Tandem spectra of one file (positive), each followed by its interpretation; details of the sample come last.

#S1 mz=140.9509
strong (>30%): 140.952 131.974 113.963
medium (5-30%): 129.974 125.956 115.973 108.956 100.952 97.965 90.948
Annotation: Likely inorganic or metal-containing ion. A better scan would help confirm this. Eluted at 600 s.

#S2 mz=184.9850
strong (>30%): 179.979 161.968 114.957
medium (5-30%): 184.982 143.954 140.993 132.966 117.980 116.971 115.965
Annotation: Likely inorganic or metal-containing ion. Eluted at 597 s.

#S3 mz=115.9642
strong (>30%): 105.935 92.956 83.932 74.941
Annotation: Likely inorganic or metal-containing ion. A better scan would help confirm this. Eluted at 597 s.

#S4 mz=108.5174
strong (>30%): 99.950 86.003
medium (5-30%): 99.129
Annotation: Likely inorganic or metal-containing ion. A better scan would help confirm this. Eluted at 600 s.

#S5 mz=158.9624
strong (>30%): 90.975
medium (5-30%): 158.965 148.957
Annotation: Likely salt cluster ion: C2H2O4Na3+. A better scan would help confirm this. Eluted at 596 s.

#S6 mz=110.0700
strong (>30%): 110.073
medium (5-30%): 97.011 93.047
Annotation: Ion formula probably C5H8N3+. A better scan would help confirm this. Eluted at 596 s.

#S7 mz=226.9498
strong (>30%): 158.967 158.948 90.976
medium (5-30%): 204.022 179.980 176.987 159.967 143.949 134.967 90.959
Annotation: Likely salt cluster ion: C3HO4F3Na3+. A better scan would help confirm this. Eluted at 596 s.

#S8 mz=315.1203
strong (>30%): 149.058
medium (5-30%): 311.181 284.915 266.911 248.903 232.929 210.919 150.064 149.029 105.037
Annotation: Ion formula probably C18H19O5+. Some main peaks are unassigned, so the spectrum may be mixed. Eluted at 600 s.

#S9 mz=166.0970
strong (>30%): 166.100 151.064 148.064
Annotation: Ion formula probably C8H12N3O+. A better scan would help confirm this. Eluted at 595 s.

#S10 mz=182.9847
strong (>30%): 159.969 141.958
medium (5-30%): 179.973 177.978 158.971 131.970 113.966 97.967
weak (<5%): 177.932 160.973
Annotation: Likely inorganic or metal-containing ion. Eluted at 598 s.

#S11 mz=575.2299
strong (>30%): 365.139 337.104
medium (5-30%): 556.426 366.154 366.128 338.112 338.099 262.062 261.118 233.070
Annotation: Ion formula probably C31H36NaO9+. A better scan would help confirm this. Eluted at 593 s.

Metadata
Species: Homo sapiens
MS platform: maXis
Sample metadata: extract: 80% methanol; clinical group: deceased; treatment: decomposition of donor body outdoors; method: reverse phase C18, positive ESI, maXis II; material: skin swab
Title: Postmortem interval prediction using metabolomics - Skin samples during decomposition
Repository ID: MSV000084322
